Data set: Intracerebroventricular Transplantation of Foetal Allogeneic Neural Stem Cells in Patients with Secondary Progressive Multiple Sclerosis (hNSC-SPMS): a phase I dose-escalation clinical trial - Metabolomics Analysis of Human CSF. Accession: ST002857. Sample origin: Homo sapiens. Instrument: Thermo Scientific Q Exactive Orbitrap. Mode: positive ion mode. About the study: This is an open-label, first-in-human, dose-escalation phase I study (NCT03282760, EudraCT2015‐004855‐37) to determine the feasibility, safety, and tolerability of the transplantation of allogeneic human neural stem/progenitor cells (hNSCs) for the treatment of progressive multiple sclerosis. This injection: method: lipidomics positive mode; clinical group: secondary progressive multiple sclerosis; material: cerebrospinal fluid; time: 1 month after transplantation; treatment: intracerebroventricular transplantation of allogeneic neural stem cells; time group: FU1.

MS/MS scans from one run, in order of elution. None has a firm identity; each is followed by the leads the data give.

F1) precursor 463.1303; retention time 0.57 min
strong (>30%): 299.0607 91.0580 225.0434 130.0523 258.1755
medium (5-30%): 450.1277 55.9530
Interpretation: Ion formula probably C23H22F3N2O3S+. A better scan would help confirm this. Confidence 0.88.
Assigned peaks: 91.0580 = C4H11S+; 130.0523 = C8H6N2+•

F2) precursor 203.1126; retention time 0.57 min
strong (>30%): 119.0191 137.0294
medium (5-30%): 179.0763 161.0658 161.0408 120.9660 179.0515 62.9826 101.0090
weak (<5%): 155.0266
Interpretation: Reads as magnesium adduct ion (MgC8H19O4+). Confidence 0.80. The spectrum may be mixed.

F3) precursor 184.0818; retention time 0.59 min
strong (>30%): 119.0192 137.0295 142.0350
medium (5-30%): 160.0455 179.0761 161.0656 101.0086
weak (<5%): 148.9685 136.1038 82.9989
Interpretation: Reads as magnesium adduct ion (MgC7H14NO3+). Confidence 0.67.

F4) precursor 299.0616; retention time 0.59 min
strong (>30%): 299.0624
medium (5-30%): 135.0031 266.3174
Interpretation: Ion formula probably C12H16N2O3PS+. A better scan would help confirm this. Confidence 0.72.

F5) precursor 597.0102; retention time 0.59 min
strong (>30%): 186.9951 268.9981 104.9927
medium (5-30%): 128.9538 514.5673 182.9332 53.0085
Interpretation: Reads as salt cluster ion (C14H21O14Na8+). Confidence 0.94.

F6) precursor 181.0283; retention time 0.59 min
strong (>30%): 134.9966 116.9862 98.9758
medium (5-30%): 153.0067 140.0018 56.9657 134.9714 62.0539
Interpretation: Reads as calcium adduct ion (CaC6H9N2O2+). Confidence 0.89.

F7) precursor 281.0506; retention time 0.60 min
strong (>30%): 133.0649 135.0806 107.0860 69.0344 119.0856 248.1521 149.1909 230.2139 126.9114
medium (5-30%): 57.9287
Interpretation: Likely siloxane background ion. A better scan would help confirm this. Confidence 0.93. The spectrum may be mixed.

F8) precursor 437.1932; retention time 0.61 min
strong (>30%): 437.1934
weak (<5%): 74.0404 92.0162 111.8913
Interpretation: Ion formula probably C24H30NaO6+. A better scan would help confirm this.

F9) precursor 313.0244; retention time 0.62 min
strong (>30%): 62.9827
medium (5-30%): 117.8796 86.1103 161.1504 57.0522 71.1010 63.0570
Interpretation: Likely inorganic or metal-containing ion. A better scan would help confirm this. Confidence 0.78.

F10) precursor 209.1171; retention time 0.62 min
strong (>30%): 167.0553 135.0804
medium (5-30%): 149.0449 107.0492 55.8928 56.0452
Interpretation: Ion formula C12H17O3+; adduct and structure open. May be an in-source fragment. Much of the strong signal is not assigned to this ion. The spectrum may be mixed.

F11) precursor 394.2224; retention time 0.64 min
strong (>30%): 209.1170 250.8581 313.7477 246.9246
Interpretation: Ion formula probably C21H32NO6+. Much of the strong signal is not assigned to this ion.

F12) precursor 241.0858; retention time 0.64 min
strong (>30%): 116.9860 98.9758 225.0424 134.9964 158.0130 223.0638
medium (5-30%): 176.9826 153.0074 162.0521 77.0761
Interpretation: Reads as calcium adduct ion (CaC9H17N2O3+). Confidence 0.76. The spectrum may be mixed.

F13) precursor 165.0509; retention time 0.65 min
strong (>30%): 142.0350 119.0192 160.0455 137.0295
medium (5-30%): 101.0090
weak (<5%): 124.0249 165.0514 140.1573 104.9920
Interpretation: Reads as magnesium adduct ion (MgC6H9N2O2+). Confidence 0.76.

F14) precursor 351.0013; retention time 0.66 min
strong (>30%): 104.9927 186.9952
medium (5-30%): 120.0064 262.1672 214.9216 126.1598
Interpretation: Reads as salt cluster ion (C8H12O8Na5+). A better scan would help confirm this. Confidence 0.95.

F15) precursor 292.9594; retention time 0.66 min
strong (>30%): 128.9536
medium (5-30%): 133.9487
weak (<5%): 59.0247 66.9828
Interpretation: Likely inorganic or metal-containing ion. Confidence 0.65.
